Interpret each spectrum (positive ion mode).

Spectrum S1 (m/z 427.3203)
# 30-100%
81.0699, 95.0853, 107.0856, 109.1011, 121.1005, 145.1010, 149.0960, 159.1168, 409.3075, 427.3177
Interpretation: By mass alone: 159.1168 C12H15+, 149.0960 C10H13O+, 145.1010 C11H13+, 121.1005 C9H13+, 109.1011 C8H13+, 107.0856 C8H11+, 95.0853 C7H11+, 81.0699 C6H9+. Observed at 5.2 min.

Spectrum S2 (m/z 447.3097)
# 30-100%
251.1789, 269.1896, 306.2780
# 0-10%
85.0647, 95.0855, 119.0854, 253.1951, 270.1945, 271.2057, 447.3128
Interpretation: Best ion formula, uncertain: C27H43O5+. Class: Steroids and steroid derivatives. Observed at 5.7 min.
Peak formulas, by exact mass: 85.0647: C5H9O+ | 95.0855: C7H11+ | 119.0854: C9H11+ | 253.1951: C19H25+ | 269.1896: C19H25O+ | 271.2057: C19H27O+ | 447.3128: C27H43O5+ precursor

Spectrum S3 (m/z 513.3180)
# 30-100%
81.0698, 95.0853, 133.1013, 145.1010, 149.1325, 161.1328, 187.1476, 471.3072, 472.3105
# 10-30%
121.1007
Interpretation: Candidate ion formulas, none certain: C29H46NaO6+ (score 0.27, explains 84%); C26H45N2O8+ (score 0.15, explains 88%). Precursor loses C2H2O to 471.3072. By mass alone: 161.1328 C12H17+, 149.1325 C11H17+, 145.1010 C11H13+, 133.1013 C10H13+, 121.1007 C9H13+, 95.0853 C7H11+, 81.0698 C6H9+. Observed at 5.3 min.

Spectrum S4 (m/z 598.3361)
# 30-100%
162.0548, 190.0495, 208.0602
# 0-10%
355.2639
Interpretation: Candidate ion formulas, none certain: C34H48NO8+ (score 0.77, explains 84%). If C34H48NO8+: assigned ions: 208.0602 C10H10NO4+, 190.0495 C10H8NO3+, 162.0548 C9H8NO2+. Observed at 5.2 min.

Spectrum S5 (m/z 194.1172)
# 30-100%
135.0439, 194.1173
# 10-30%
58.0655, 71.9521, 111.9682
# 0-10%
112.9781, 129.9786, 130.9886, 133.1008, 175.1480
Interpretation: Ion C11H16NO2+, likely [M]+ of C11H16NO2; structure open. Observed at 5.2 min.
Possible structures for C11H16NO2 [M]+ (probability): (4-carboxyphenyl)methyl-trimethylazanium, C[N+](C)(C)Cc1ccc(C(=O)O)cc1 0.48 | (3-carboxyphenyl)methyl-trimethylazanium, C[N+](C)(C)Cc1cccc(C(=O)O)c1 0.03 | other 0.49
Peak formulas, by exact mass: 58.0655: C3H8N+ | 133.1008: C10H13+ loss of CH3NO2 | 135.0439: C8H7O2+ loss of C3H9N | 194.1173: C11H16NO2+ precursor

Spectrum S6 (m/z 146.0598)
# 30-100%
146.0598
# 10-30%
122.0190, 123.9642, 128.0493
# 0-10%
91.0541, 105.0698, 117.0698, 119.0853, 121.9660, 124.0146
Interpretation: Composition C9H8NO+; not identified further. Observed at 5.5 min.

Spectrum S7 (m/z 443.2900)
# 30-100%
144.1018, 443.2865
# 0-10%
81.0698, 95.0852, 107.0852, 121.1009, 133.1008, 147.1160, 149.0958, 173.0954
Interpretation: Candidate ion formulas, none certain: C26H39N2O4+ (score 0.65, explains 97%). The first would be C26H38N2O4 as [M+H]+. If C26H39N2O4+: peaks explained: 173.0954 C12H13O+, 149.0958 C10H13O+, 147.1160 C11H15+, 144.1018 C7H14NO2+, 133.1008 C10H13+, 121.1009 C9H13+, 107.0852 C8H11+, 95.0852 C7H11+, 81.0698 C6H9+. Observed at 5.3 min.

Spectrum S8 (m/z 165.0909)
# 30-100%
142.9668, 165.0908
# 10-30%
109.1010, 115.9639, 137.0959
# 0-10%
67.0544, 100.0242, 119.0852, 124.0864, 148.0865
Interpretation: Composition C10H13O2+; not identified further. Observed at 5.5 min.

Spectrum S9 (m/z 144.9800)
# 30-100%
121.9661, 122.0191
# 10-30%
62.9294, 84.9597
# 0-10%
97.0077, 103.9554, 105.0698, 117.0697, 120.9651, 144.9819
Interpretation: Reads as inorganic or metal-containing ion. Observed at 5.7 min.

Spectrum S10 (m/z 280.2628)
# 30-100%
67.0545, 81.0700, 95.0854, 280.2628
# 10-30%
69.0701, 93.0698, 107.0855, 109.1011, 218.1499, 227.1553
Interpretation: Best ion formula, uncertain: C18H34NO+. Observed at 5.6 min.
Peak formulas, by exact mass: 67.0545: C5H7+ | 69.0701: C5H9+ | 81.0700: C6H9+ | 93.0698: C7H9+ | 95.0854: C7H11+ | 107.0855: C8H11+ | 109.1011: C8H13+ | 280.2628: C18H34NO+ precursor

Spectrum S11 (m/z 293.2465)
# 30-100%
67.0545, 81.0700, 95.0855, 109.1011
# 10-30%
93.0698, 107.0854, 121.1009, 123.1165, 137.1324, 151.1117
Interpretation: A weak lead: FA 18:3 methyl ester, C19H32O2, [M+H]+. Observed at 5.4 min.
Peak formulas, by exact mass: 67.0545: C5H7+ | 81.0700: C6H9+ | 93.0698: C7H9+ | 95.0855: C7H11+ | 107.0854: C8H11+ | 109.1011: C8H13+ | 121.1009: C9H13+ | 123.1165: C9H15+ | 137.1324: C10H17+ | 151.1117: C10H15O+

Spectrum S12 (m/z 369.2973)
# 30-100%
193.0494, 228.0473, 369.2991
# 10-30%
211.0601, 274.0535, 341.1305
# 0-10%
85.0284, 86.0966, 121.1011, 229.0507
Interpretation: By mass alone: 121.1011 C9H13+, 86.0966 C5H12N+, 85.0284 C4H5O2+. Observed at 5.5 min.

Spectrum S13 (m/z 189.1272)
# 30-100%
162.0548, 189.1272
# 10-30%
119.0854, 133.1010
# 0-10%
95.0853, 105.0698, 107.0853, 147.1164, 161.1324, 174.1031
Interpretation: Composition C13H17O+; not identified further. Some main peaks are unassigned, so the spectrum may be mixed. Observed at 5.6 min.

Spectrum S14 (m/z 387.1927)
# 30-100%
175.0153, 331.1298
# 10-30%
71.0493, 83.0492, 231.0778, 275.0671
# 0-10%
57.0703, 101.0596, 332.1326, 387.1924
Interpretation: Best ion formula, uncertain: C21H27N2O5+. Observed at 5.5 min.
Peak formulas, by exact mass: 57.0703: C4H9+ | 71.0493: C4H7O+ | 83.0492: C5H7O+ | 101.0596: C5H9O2+ | 275.0671: C13H11N2O5+ | 331.1298: C17H19N2O5+ loss of C4H8 | 387.1924: C21H27N2O5+ precursor

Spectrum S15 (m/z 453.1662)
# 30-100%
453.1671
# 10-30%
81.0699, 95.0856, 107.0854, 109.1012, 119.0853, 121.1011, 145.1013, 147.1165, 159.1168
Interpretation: Best ion formula, uncertain: C24H30KO6+. A better scan would help confirm this. Observed at 5.6 min.
Peak formulas, by exact mass: 81.0699: C6H9+ | 95.0856: C7H11+ | 107.0854: C8H11+ | 109.1012: C8H13+ | 119.0853: C9H11+ | 121.1011: C9H13+ | 145.1013: C11H13+ | 147.1165: C11H15+ | 159.1168: C12H15+ | 453.1671: C24H30KO6+ precursor

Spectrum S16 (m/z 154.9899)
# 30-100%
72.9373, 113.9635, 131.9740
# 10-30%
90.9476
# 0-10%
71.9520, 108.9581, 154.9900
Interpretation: Reads as inorganic or metal-containing ion. Observed at 5.4 min.

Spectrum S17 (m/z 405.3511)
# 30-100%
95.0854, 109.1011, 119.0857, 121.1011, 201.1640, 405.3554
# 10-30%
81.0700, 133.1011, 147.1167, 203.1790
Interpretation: Candidate ion formulas, none certain: C30H45+ (score 0.88, explains 100%). If C30H45+: fragment formulas: 203.1790 C15H23+, 201.1640 C15H21+, 147.1167 C11H15+, 133.1011 C10H13+, 121.1011 C9H13+, 119.0857 C9H11+, 109.1011 C8H13+, 95.0854 C7H11+, 81.0700 C6H9+. Observed at 5.3 min.

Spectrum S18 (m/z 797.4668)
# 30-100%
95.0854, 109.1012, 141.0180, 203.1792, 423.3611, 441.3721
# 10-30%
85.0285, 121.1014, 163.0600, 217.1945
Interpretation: Tentatively Soyasaponin III, CC1(C)CC(O)C2(C)CCC3(C)C(=CCC4C5(C)CCC(OC6OC(C(=O)O)C(O)C(O)C6OC6OC(CO)C(O)C(O)C6O)C(C)(CO)C5CCC43C)C2C1 or a related isomer (C42H68O14, [M+H]+). Observed at 5.1 min.
Possible structures for C42H68O14 [M+H]+ (probability): Soyasaponin III, CC1(C)CC(O)C2(C)CCC3(C)C(=CCC4C5(C)CCC(OC6OC(C(=O)O)C(O)C(O)C6OC6OC(CO)C(O)C(O)C6O)C(C)(CO)C5CCC43C)C2C1 0.29 | other 0.71
Peak formulas, by exact mass: 85.0285: C4H5O2+ | 95.0854: C7H11+ | 109.1012: C8H13+ | 121.1014: C9H13+ | 141.0180: C6H5O4+ | 163.0600: C6H11O5+ | 203.1792: C15H23+ | 217.1945: C16H25+ | 423.3611: C30H47O+ | 441.3721: C30H49O2+

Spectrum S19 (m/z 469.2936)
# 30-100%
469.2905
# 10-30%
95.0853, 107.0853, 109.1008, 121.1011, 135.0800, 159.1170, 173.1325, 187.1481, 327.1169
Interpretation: Candidate ion formulas, none certain: C29H41O5+ (score 0.78, explains 90%). If C29H41O5+: peaks explained: 187.1481 C14H19+, 173.1325 C13H17+, 159.1170 C12H15+, 135.0800 C9H11O+, 121.1011 C9H13+, 109.1008 C8H13+, 107.0853 C8H11+, 95.0853 C7H11+. Observed at 5.2 min.

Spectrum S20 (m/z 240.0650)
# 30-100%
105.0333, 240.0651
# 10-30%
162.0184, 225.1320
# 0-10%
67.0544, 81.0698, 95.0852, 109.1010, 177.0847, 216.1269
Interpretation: Ion C14H10NO3+, likely [M+H]+ of C14H9NO3; structure open. Observed at 5.2 min.
Possible structures for C14H9NO3 [M+H]+ (probability): 6-Benzoyl-2(3H)-benzoxazolone, O=C(c1ccccc1)c1ccc2nc(O)oc2c1 0.15 | other 0.85
Peak formulas, by exact mass: 105.0333: C7H5O+ | 240.0651: C14H10NO3+ precursor

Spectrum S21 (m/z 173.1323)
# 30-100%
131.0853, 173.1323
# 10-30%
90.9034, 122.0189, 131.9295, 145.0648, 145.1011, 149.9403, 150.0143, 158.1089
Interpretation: Composition C13H17+; not identified further. Observed at 5.3 min.

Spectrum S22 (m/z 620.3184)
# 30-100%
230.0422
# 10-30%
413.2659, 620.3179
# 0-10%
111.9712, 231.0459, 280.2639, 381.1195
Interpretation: Best ion formula, uncertain: C29H51NO11P+. This ion alone may not settle the call. Observed at 5.6 min.
Peak formulas, by exact mass: 230.0422: C5H13NO7P+ | 413.2659: C19H42O7P+ | 620.3179: C29H51NO11P+ precursor

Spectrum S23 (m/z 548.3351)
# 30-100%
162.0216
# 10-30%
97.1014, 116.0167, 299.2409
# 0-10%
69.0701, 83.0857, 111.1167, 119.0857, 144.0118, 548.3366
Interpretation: By mass alone: 111.1167 C8H15+, 97.1014 C7H13+, 83.0857 C6H11+, 69.0701 C5H9+. Observed at 5.7 min.

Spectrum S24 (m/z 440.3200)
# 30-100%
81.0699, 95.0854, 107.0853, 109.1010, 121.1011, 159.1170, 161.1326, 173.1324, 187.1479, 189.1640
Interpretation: Candidate ion formulas, none certain: C21H46NO8+ (score 0.27, explains 100%); C25H46NO3S+ (score 0.27, explains 100%). By mass alone: 173.1324 C13H17+, 161.1326 C12H17+, 159.1170 C12H15+, 121.1011 C9H13+, 109.1010 C8H13+, 107.0853 C8H11+, 95.0854 C7H11+, 81.0699 C6H9+. Observed at 5.4 min.

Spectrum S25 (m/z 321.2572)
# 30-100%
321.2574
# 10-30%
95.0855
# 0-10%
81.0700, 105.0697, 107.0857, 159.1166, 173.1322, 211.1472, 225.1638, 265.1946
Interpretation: Best ion formula, uncertain: C24H33+. A better scan would help confirm this. Observed at 5.2 min.
Peak formulas, by exact mass: 81.0700: C6H9+ | 95.0855: C7H11+ | 105.0697: C8H9+ | 107.0857: C8H11+ | 159.1166: C12H15+ | 173.1322: C13H17+ | 211.1472: C16H19+ | 225.1638: C17H21+ loss of C7H12 | 265.1946: C20H25+ loss of C4H8 | 321.2574: C24H33+ precursor

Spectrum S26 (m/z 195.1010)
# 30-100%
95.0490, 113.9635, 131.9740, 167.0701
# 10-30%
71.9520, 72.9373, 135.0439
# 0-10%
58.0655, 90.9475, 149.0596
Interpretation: Ion C11H15O3+, likely [M+H]+ of C11H14O3; structure open. Some main peaks are unassigned, so the spectrum may be mixed. Observed at 5.6 min.

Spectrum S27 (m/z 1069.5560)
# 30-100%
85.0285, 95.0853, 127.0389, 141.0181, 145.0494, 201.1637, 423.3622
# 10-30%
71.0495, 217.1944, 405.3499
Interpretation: [M+H]+ of C54H84O21; probably Soyasaponin bg, CC1=C(O)C(=O)CC(OC2CC(C)(C)CC3C4=CCC5C6(C)CCC(OC7OC(C(=O)O)C(O)C(O)C7OC7OC(CO)C(O)C(O)C7OC7OC(C)C(O)C(O)C7O)C(C)(CO)C6CCC5(C)C4(C)CCC23C)O1 or a near isomer. Observed at 5.3 min.
Possible structures (probability): Soyasaponin bg, CC1=C(O)C(=O)CC(OC2CC(C)(C)CC3C4=CCC5C6(C)CCC(OC7OC(C(=O)O)C(O)C(O)C7OC7OC(CO)C(O)C(O)C7OC7OC(C)C(O)C(O)C7O)C(C)(CO)C6CCC5(C)C4(C)CCC23C)O1 as [M+H]+ 0.21 | Primulic acid, CC1OC(OC2C(OC3CCC4(C)C(CCC5(C)C4CC=C4C6CC(C)(C)CCC6(CO)C(O)CC45C)C3(C)C)OC(C(=O)O)C(OC3OC(COC4OC(CO)C(O)C(O)C4O)C(O)C(O)C3O)C2O)C(O)C(O)C1O as [M+H-2H2O]+ 0.03 | other 0.76
Peak formulas, by exact mass: 71.0495: C4H7O+ | 85.0285: C4H5O2+ | 95.0853: C7H11+ | 127.0389: C6H7O3+ | 141.0181: C6H5O4+ | 145.0494: C6H9O4+ | 201.1637: C15H21+ | 217.1944: C16H25+ | 405.3499: C30H45+ | 423.3622: C30H47O+

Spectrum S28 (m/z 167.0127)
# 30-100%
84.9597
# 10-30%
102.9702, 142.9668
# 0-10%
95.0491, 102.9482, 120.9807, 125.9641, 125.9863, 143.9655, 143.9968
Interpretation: Reads as inorganic or metal-containing ion. Observed at 5.7 min.

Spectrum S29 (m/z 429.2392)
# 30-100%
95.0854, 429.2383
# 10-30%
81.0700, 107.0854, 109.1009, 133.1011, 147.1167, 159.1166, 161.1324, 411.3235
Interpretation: Best ion formula, uncertain: C24H38KO4+. This ion alone may not settle the call. Observed at 5.4 min.
Peak formulas, by exact mass: 81.0700: C6H9+ | 95.0854: C7H11+ | 107.0854: C8H11+ | 109.1009: C8H13+ | 133.1011: C10H13+ | 147.1167: C11H15+ | 159.1166: C12H15+ | 161.1324: C12H17+ | 429.2383: C24H38KO4+ precursor

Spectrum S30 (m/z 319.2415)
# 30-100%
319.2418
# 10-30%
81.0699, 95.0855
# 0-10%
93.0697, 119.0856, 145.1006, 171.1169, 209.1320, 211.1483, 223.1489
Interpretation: Best ion formula, uncertain: C24H31+. A better scan would help confirm this. Observed at 5.5 min.
Peak formulas, by exact mass: 81.0699: C6H9+ | 93.0697: C7H9+ | 95.0855: C7H11+ | 119.0856: C9H11+ | 145.1006: C11H13+ | 171.1169: C13H15+ | 209.1320: C16H17+ | 211.1483: C16H19+ | 223.1489: C17H19+ loss of C7H12 | 319.2418: C24H31+ precursor

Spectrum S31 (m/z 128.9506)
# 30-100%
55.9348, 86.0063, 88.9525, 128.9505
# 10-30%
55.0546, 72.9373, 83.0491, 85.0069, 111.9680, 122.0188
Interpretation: Reads as inorganic or metal-containing ion. Observed at 5.5 min.

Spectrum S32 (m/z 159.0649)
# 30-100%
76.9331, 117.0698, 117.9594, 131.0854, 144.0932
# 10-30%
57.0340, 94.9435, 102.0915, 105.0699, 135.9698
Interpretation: Reads as inorganic or metal-containing ion. A better scan would help confirm this. Observed at 5.3 min.

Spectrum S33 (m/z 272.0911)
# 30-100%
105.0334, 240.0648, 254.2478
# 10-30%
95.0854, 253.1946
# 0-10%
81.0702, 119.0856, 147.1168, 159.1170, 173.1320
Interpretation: Ion C15H14NO4+, likely [M+H]+ of C15H13NO4; structure open. Class: Benzene and substituted derivatives. Observed at 5.2 min.
Possible structures for C15H13NO4 [M+H]+ (probability): methyl 3-benzamido-2-hydroxybenzoate, COC(=O)c1cccc(NC(=O)c2ccccc2)c1O 0.04 | methyl 2-benzamido-5-hydroxybenzoate, COC(=O)c1cc(O)ccc1NC(=O)c1ccccc1 0.03 | COC(=O)c1cc(NC(=O)c2ccccc2)ccc1O (in silico) 0.03 | other 0.90
Peak formulas, by exact mass: 81.0702: C6H9+ | 105.0334: C7H5O+ | 119.0856: C9H11+ | 240.0648: C14H10NO3+ loss of CH4O

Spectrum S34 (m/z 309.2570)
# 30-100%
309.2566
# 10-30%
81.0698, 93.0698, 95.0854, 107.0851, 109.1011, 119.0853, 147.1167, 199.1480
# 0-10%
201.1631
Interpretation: Best ion formula, uncertain: C23H33+. A better scan would help confirm this. Observed at 5.1 min.
Peak formulas, by exact mass: 81.0698: C6H9+ | 93.0698: C7H9+ | 95.0854: C7H11+ | 107.0851: C8H11+ | 109.1011: C8H13+ | 119.0853: C9H11+ | 147.1167: C11H15+ | 199.1480: C15H19+ | 201.1631: C15H21+ | 309.2566: C23H33+ precursor

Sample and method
Organism: Mus musculus
Instrument: Q Exactive
Sleep: ad libitum
Strain: C57BL/6N
Method: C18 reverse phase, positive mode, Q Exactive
Time: pre sleep deprivation
Material: stool
Treatment: BBS (control)
Latitude and longitude as deposited: 42.06 N, 87.67 W
Extract: methanol-water (1:1)
Dataset: ONR Primary - Stool
